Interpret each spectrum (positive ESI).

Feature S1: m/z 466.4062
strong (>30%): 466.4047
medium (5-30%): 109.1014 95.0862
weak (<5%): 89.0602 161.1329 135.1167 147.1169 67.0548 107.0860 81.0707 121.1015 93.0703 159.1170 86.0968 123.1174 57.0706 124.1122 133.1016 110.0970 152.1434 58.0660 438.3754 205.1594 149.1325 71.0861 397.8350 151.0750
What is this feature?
Low-mass fragments fit 161.1329 C12H17+, 135.1167 C10H15+, 109.1014 C8H13+, 95.0862 C7H11+, 89.0602 C4H9O2+. Retention 9.2 min.

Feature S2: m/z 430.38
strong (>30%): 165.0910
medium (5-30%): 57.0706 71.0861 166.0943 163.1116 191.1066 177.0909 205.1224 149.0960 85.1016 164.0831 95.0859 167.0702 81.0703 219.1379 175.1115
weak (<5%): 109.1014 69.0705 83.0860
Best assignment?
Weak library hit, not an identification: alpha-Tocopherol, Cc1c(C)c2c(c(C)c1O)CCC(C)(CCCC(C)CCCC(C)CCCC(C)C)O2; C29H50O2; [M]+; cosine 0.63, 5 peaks. Low-mass fragments fit 163.1116 C11H15O+, 149.0960 C10H13O+, 95.0859 C7H11+, 85.1016 C6H13+, 71.0861 C5H11+. Retention 9.2 min.

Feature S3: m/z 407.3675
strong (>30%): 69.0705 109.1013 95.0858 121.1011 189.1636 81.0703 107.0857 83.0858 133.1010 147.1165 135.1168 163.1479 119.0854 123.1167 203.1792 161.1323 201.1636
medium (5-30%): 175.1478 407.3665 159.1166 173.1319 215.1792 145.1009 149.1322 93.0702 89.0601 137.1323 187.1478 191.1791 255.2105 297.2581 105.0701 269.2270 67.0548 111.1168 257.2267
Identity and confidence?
Low-mass fragments fit 121.1011 C9H13+, 109.1013 C8H13+, 95.0858 C7H11+, 81.0703 C6H9+, 69.0705 C5H9+. Retention 9.2 min.

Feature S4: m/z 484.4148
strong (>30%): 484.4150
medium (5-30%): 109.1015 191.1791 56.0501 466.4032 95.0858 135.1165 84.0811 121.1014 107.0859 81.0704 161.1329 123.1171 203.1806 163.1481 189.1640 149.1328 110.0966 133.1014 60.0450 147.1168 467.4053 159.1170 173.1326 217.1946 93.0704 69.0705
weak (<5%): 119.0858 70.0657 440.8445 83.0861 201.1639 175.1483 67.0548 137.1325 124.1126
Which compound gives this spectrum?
Low-mass fragments fit 135.1165 C10H15+, 109.1015 C8H13+, 95.0858 C7H11+, 84.0811 C5H10N+, 56.0501 C3H6N+. Retention 9.2 min.

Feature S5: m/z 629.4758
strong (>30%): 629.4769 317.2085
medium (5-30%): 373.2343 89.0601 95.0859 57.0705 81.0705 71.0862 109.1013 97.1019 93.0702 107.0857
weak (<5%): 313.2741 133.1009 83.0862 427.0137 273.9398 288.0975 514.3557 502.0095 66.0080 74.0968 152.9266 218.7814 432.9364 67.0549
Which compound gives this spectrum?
Low-mass fragments fit 95.0859 C7H11+, 89.0601 C4H9O2+, 81.0705 C6H9+, 71.0862 C5H11+, 57.0705 C4H9+. Retention 9.2 min.

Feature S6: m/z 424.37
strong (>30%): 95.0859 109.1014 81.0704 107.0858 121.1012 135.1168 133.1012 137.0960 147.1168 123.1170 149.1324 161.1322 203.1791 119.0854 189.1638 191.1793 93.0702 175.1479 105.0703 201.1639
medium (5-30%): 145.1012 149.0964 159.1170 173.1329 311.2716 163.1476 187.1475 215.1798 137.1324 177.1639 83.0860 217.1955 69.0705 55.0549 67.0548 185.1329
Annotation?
Low-mass fragments fit 121.1012 C9H13+, 109.1014 C8H13+, 107.0858 C8H11+, 95.0859 C7H11+, 81.0704 C6H9+. Retention 9.3 min.

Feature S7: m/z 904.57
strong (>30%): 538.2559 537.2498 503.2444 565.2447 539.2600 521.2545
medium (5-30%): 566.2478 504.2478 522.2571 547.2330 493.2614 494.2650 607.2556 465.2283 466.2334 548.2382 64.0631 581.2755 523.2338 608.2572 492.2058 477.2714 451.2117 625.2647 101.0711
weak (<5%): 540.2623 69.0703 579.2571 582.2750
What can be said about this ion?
Likely formula C55H74N4O7 ([M+H]+, ion C55H75N4O7+). The selected precursor is its M+1 isotope peak. Retention 9.3 min.

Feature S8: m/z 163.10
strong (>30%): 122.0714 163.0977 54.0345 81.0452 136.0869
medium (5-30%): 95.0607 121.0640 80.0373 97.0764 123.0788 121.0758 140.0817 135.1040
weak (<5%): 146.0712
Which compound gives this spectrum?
Low-mass fragments fit 95.0607 C5H7N2+, 81.0452 C4H5N2+. Retention 9.3 min.

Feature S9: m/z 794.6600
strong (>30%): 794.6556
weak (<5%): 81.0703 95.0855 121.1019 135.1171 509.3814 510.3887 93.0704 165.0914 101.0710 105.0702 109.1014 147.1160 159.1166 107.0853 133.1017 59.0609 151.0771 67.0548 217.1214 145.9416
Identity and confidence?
Low-mass fragments fit 135.1171 C10H15+, 121.1019 C9H13+, 95.0855 C7H11+, 93.0704 C7H9+, 81.0703 C6H9+. Retention 9.3 min.

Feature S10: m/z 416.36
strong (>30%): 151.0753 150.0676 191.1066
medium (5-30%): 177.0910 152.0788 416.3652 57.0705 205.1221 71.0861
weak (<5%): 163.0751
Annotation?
Low-mass fragments fit 71.0861 C5H11+, 57.0705 C4H9+. Retention 9.3 min.

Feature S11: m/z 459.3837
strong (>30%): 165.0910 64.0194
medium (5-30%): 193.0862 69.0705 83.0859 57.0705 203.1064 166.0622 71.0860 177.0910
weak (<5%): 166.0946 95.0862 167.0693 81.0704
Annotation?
Low-mass fragments fit 83.0859 C6H11+, 71.0860 C5H11+, 69.0705 C5H9+, 57.0705 C4H9+. Retention 9.3 min.

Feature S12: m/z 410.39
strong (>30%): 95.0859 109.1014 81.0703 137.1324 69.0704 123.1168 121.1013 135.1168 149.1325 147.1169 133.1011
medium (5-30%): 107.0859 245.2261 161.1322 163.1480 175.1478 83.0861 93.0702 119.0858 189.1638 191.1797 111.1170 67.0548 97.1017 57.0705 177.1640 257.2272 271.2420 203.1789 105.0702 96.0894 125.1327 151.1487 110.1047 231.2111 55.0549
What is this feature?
Low-mass fragments fit 137.1324 C10H17+, 109.1014 C8H13+, 95.0859 C7H11+, 81.0703 C6H9+, 69.0704 C5H9+. Retention 9.3 min.

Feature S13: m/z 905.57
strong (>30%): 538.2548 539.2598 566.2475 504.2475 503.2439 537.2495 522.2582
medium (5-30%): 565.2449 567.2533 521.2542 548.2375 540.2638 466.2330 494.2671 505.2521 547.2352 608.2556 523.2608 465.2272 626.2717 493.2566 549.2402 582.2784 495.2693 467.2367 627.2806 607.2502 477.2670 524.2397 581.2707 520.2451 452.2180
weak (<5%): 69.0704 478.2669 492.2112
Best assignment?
Likely formula C55H74N4O7 ([M+H]+, ion C55H75N4O7+). The selected precursor is its M+2 isotope peak. Retention 9.3 min.

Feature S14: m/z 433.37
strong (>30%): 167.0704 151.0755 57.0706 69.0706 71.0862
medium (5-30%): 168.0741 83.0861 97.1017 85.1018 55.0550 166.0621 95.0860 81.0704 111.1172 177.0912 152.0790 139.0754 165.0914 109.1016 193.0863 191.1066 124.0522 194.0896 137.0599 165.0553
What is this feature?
Low-mass fragments fit 97.1017 C7H13+, 95.0860 C7H11+, 85.1018 C6H13+, 83.0861 C6H11+, 71.0862 C5H11+. Retention 9.3 min.

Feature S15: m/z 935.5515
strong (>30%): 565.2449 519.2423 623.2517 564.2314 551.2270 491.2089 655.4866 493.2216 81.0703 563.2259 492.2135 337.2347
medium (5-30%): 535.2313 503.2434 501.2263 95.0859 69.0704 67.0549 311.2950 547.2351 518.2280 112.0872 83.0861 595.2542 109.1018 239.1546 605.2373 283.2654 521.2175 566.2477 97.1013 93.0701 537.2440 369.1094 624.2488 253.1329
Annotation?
Low-mass fragments fit 112.0872 C5H10N3+, 95.0859 C7H11+, 83.0861 C6H11+, 81.0703 C6H9+, 69.0704 C5H9+. Retention 9.4 min.

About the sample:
Organism: Euphorbiaceae
Instrument: Q-Exactive Plus
Preparation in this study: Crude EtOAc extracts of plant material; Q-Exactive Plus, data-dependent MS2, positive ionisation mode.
Extract: ethyl acetate
Setting: New Caledonia
Method: Q-Exactive Plus, ddMS2, positive mode
Material: plant crude extract
Project: New Caledonian Euphorbiaceae part1
